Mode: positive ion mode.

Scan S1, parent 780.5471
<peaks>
146.9817	93.60 C2H5NaO4P+
184.0732	6.72
465.2371	6.76 C23H39NaO6P+
575.5034	51.03 C37H67O4+
597.4849	100.00
721.4772	32.84 C39H71NaO8P+
780.5511	13.16 C42H80NNaO8P+ precursor
</peaks>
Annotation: Likely formula C42H80NO8P ([M+Na]+, ion C42H80NNaO8P+). Class: Glycerophospholipids. It comes off at 19.1 min.

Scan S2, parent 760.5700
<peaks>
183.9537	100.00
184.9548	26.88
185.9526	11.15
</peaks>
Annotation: Ion formula probably C45H78NO8+. A better scan would help confirm this. Some main peaks are unassigned, so the spectrum may be mixed. It comes off at 19.2 min.

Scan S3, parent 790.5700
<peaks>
184.0409	100.00
478.3651	4.99 C25H53NO5P+
480.3580	3.39
502.3126	5.66
504.3486	4.54
550.2989	12.98
605.5201	49.76
649.4953	65.33 C39H70O5P+
650.5253	3.68
662.5853	8.39 C45H76NO2+
</peaks>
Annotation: Ion formula probably C46H81NO7P+. It comes off at 19.1 min.

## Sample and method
Species: Homo sapiens
Instrument: LTQ Velos ETD
Sample: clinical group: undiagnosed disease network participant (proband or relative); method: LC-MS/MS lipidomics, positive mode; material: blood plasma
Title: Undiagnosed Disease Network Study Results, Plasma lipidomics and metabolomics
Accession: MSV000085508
